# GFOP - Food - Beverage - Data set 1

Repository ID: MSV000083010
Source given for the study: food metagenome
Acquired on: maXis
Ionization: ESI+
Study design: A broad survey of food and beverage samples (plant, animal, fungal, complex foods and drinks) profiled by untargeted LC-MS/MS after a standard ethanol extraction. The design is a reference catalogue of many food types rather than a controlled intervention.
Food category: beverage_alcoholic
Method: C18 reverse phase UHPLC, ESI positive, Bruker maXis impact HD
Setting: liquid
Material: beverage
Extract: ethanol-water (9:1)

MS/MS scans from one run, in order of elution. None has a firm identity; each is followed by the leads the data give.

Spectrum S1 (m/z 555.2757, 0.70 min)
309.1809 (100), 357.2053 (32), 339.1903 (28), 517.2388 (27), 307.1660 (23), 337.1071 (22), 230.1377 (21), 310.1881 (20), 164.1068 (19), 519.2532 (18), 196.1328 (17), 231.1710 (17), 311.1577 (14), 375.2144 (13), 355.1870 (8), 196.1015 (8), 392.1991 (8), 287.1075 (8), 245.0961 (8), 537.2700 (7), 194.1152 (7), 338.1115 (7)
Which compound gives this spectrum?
Precursor loses 2 H2O to 519.2532, C12H20O10 to 231.1710. Low-mass fragments fit 164.1068 C10H14NO+.

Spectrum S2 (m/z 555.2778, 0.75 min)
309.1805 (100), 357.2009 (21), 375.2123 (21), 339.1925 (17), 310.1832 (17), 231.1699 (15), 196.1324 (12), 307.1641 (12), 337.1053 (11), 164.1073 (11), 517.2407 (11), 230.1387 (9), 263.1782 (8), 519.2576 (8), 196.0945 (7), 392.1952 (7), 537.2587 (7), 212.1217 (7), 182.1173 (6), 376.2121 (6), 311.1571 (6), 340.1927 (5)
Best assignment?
Precursor loses C6H12O6 to 375.2123, C12H20O10 to 231.1699. Low-mass fragments fit 164.1073 C10H14NO+.

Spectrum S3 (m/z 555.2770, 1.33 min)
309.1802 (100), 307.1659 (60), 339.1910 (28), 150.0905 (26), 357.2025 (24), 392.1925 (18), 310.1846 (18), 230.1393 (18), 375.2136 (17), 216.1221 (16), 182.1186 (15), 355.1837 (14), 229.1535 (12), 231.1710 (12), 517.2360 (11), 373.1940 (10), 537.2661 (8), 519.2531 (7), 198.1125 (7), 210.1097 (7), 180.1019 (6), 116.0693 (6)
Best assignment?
Precursor loses C6H12O6 to 375.2136, C12H20O10 to 231.1710.

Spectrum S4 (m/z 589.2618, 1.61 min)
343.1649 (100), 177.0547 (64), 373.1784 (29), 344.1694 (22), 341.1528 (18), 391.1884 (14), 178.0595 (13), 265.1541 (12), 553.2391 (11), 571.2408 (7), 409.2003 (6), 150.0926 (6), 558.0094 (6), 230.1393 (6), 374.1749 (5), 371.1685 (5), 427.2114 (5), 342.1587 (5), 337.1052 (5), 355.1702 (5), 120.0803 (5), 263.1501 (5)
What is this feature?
Precursor loses 2 H2O to 553.2391, C12H20O10 to 265.1541.

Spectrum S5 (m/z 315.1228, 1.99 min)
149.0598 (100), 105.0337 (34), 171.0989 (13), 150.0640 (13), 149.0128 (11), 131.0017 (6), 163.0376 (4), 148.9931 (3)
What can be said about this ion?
Likely Diethylene glycol dibenzoate, O=C(OCCOCCOC(=O)c1ccccc1)c1ccccc1 (C18H18O5, [M+H]+). A better scan would help confirm this. (p = 0.77).
Annotated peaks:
  105.0337 = C7H5O+ benzoyl
  149.0598 = C9H9O2+ (piece *CCOC(=O)c1ccccc1)
Structure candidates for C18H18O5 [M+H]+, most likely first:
  0.77 Diethylene glycol dibenzoate, O=C(OCCOCCOC(=O)c1ccccc1)c1ccccc1
  0.23 none of these

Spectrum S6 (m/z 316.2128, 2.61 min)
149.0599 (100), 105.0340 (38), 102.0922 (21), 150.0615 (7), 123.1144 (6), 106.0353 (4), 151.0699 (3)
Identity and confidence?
Best ion formula, uncertain: C16H30NO5+. A better scan would help confirm this. (p = 0.90).
Annotated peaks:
  105.0340 = C7H5O+
  149.0599 = C9H9O2+

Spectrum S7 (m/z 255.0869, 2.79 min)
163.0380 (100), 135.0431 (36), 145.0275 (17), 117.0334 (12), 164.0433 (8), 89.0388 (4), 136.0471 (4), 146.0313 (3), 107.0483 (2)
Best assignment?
Tentatively O=C(C=Cc1ccc(O)c(O)c1)OCC(O)CO (C12H14O6, [M+H]+). (p = 0.60).
Annotated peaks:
  117.0334 = C8H5O+
  135.0431 = C8H7O2+
  145.0275 = C9H5O2+
  163.0380 = C9H7O3+
Structure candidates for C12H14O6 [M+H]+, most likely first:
  0.60 O=C(C=Cc1ccc(O)c(O)c1)OCC(O)CO
  0.13 O=C(C=Cc1ccc(O)c(O)c1)OC(CO)CO
  0.27 none of these

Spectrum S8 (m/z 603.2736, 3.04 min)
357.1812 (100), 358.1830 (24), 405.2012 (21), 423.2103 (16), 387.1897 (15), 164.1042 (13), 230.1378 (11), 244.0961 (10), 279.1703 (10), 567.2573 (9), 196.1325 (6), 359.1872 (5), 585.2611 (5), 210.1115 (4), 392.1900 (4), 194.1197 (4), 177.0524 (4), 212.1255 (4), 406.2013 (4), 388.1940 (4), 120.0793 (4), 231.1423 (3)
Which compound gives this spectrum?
Precursor loses C6H12O6 to 423.2103.

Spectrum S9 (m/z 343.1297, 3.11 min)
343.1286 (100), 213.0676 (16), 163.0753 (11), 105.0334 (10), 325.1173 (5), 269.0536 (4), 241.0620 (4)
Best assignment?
Ranked ion formulas (unconfirmed): C13H24N2NaO5S+ (score 0.09, explains 88%). Precursor loses H2O to 325.1173.

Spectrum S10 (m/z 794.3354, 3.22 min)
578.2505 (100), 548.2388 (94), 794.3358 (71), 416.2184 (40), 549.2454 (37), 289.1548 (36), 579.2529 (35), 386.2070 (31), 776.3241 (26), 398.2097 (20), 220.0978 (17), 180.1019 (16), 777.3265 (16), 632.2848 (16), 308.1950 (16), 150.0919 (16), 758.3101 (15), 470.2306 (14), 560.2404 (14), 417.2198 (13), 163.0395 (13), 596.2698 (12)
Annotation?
Precursor loses H2O to 776.3241, 2 H2O to 758.3101, C12H20O10 to 470.2306.

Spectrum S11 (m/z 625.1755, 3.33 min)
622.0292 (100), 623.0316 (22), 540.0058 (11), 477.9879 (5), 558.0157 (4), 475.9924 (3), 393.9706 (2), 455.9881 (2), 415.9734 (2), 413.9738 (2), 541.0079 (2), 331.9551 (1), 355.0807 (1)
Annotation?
Ion formula C28H33O16+; adduct and structure open. Much of the strong signal is not assigned to this ion.

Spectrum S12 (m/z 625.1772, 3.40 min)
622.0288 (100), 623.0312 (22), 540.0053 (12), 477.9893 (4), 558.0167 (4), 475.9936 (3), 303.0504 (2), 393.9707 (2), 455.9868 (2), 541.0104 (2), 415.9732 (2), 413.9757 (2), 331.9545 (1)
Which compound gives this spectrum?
Ion formula C28H33O16+; adduct and structure open. Much of the strong signal is not assigned to this ion.

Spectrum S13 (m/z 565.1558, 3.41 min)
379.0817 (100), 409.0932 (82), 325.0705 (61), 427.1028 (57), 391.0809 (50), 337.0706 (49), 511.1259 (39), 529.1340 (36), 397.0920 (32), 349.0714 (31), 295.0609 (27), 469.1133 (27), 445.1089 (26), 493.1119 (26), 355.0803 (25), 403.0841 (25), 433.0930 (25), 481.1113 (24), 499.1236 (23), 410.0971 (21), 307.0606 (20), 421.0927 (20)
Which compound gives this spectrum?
Ion formula C26H29O14+; adduct and structure open.

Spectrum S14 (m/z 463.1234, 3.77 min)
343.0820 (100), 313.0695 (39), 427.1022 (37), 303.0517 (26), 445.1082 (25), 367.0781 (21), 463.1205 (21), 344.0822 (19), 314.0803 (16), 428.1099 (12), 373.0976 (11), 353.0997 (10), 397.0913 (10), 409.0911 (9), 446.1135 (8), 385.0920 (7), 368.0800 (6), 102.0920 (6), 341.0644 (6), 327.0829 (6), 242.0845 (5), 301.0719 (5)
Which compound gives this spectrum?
Ion formula C22H23O11+; adduct and structure open. A better scan would help confirm this.

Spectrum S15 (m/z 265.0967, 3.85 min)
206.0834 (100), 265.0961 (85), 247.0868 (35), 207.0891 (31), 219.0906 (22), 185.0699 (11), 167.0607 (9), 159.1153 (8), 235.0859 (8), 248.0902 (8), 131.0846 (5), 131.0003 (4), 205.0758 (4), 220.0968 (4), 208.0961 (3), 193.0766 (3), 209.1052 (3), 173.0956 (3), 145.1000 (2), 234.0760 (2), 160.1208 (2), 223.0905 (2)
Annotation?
Likely Perlolyrine, OCc1ccc(-c2nccc3c2[nH]c2ccccc23)o1 (C16H12N2O2, [M+H]+). (p = 0.73).
Annotated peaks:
  167.0607 = C11H7N2+ (piece *c1nccc2c1[nH]c1ccccc12)
  185.0699 = C11H9N2O+
  205.0758 = C14H9N2+
  206.0834 = C14H10N2+•
  219.0906 = C15H11N2+
  235.0859 = C15H11N2O+
  247.0868 = C16H11N2O+
  265.0961 = C16H13N2O2+ precursor
Structure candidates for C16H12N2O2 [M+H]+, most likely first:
  0.73 Perlolyrine, OCc1ccc(-c2nccc3c2[nH]c2ccccc23)o1
  0.27 none of these

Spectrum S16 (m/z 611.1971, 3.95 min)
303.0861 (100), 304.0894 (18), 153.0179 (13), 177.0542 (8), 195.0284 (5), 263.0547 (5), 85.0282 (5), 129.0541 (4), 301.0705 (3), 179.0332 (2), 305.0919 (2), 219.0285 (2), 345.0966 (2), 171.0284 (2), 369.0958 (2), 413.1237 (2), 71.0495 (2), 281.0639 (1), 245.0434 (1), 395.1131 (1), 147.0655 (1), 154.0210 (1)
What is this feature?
[M+H]+ of C28H34O15; a weak lead is Hesperidin, COc1ccc(C2CC(=O)c3c(O)cc(OC4OC(COC5OC(C)C(O)C(O)C5O)C(O)C(O)C4O)cc3O2)cc1O or something close to it. (p = 0.52).
Annotated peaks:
  85.0282 = C4H5O2+
  129.0541 = C6H9O3+
  153.0179 = C7H5O4+
  177.0542 = C10H9O3+
  195.0284 = C9H7O5+
  263.0547 = C13H11O6+
  303.0861 = C16H15O6+
Structure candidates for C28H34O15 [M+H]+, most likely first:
  0.52 Hesperidin, COc1ccc(C2CC(=O)c3c(O)cc(OC4OC(COC5OC(C)C(O)C(O)C5O)C(O)C(O)C4O)cc3O2)cc1O
  0.15 Neohesperidin, COc1ccc(C2CC(=O)c3c(O)cc(OC4OC(CO)C(O)C(O)C4OC4OC(C)C(O)C(O)C4O)cc3O2)cc1O
  0.33 none of these

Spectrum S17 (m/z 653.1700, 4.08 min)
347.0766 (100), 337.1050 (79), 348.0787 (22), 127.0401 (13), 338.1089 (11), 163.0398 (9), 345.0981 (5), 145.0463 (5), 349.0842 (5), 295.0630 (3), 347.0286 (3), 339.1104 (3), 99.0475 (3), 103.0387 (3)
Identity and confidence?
[M+H]+ of C29H32O17; a weak lead is COc1cc(-c2oc3c(OC)c(O)cc(O)c3c(=O)c2OC2OC(COC(=O)CC(C)(O)CC(=O)O)C(O)C(O)C2O)ccc1O or something close to it. (p = 0.52).
Annotated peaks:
  337.1050 = C20H17O5+
  347.0766 = C17H15O8+
Structure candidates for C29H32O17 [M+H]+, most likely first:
  0.06 COc1cc(-c2oc3c(OC)c(O)cc(O)c3c(=O)c2OC2OC(COC(=O)CC(C)(O)CC(=O)O)C(O)C(O)C2O)ccc1O
  0.04 COc1cc(-c2oc3cc(O)cc(O)c3c(=O)c2OC2OC(COC(=O)CC(C)(O)CC(=O)O)C(O)C(O)C2O)cc(OC)c1O (in silico)
  0.90 none of these

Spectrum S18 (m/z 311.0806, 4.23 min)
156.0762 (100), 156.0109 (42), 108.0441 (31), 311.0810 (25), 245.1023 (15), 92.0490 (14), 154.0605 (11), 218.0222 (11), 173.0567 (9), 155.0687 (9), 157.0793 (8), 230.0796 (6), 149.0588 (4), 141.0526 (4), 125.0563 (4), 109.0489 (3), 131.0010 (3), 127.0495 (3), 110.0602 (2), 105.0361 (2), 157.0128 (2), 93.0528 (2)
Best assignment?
Likely Sulfadimethoxine, COc1cc(NS(=O)(=O)c2ccc(N)cc2)nc(OC)n1 (C12H14N4O4S, [M+H]+). (p = 0.79).
Annotated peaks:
  92.0490 = C6H6N+ (piece *c1ccc(N)cc1)
  108.0441 = C6H6NO+
  149.0588 = C9H9O2+
  154.0605 = C6H8N3O2+ (piece *Nc1cc(OC)nc(OC)n1)
  156.0109 = C6H6NO2S+ (piece *S(=O)(=O)c1ccc(N)cc1)
  156.0762 = C6H10N3O2+ (piece *Nc1cc(OC)nc(OC)n1)
  218.0222 = C6H8N3O4S+ (piece *S(=O)(=O)Nc1cc(OC)nc(OC)n1)
  245.1023 = C12H13N4O2+
  311.0810 = C12H15N4O4S+ precursor
Structure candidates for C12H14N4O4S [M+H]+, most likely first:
  0.79 Sulfadimethoxine, COc1cc(NS(=O)(=O)c2ccc(N)cc2)nc(OC)n1
  0.09 sulphamoprine, COc1cc(OC)nc(NS(=O)(=O)c2ccc(N)cc2)n1
  0.05 Sulfadoxine, COc1ncnc(NS(=O)(=O)c2ccc(N)cc2)c1OC
  0.07 none of these

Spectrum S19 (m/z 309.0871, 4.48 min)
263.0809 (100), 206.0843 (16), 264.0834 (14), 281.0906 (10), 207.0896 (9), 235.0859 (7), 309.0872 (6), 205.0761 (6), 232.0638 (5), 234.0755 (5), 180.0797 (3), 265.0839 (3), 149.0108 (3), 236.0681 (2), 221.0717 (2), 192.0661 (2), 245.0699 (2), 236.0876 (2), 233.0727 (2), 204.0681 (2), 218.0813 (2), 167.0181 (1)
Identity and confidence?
Likely Flazin, O=C(O)c1cc2c([nH]c3ccccc32)c(-c2ccc(CO)o2)n1 (C17H12N2O4, [M+H]+). (p = 0.81).
Annotated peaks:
  205.0761 = C14H9N2+
  235.0859 = C15H11N2O+
  263.0809 = C16H11N2O2+
  281.0906 = C16H13N2O3+
  309.0872 = C17H13N2O4+ precursor
Structure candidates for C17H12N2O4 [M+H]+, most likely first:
  0.81 Flazin, O=C(O)c1cc2c([nH]c3ccccc32)c(-c2ccc(CO)o2)n1
  0.19 none of these

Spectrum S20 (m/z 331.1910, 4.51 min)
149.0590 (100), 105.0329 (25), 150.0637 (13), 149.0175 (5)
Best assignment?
Ion formula C20H27O4+; adduct and structure open. A better scan would help confirm this. (p = 0.97).
Annotated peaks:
  105.0329 = C7H5O+
  149.0590 = C9H9O2+

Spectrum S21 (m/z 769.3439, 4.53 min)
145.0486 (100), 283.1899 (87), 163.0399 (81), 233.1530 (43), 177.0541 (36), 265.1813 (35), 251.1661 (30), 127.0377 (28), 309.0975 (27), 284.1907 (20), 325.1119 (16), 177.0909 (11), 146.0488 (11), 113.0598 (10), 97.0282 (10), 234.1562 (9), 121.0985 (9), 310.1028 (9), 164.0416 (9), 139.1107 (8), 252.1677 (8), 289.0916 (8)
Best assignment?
Low-mass fragments fit 113.0598 C6H9O2+, 97.0282 C5H5O2+.

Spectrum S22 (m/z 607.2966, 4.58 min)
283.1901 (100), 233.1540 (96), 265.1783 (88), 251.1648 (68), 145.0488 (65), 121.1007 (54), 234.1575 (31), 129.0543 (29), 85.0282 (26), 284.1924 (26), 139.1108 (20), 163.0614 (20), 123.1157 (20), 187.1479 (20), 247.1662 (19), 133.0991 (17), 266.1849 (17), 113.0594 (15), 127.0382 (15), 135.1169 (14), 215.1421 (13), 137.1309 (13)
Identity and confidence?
C28H47O14+; most likely C28H46O14 as [M+H]+. No structure assigned. (p = 0.81).
Annotated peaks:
  85.0282 = C4H5O2+
  113.0594 = C6H9O2+
  121.1007 = C9H13+
  123.1157 = C9H15+
  127.0382 = C6H7O3+
  129.0543 = C6H9O3+
  135.1169 = C10H15+
  139.1108 = C9H15O+
  145.0488 = C6H9O4+
  187.1479 = C14H19+
  215.1421 = C15H19O+
  233.1540 = C15H21O2+
  265.1783 = C16H25O3+
  283.1901 = C16H27O4+
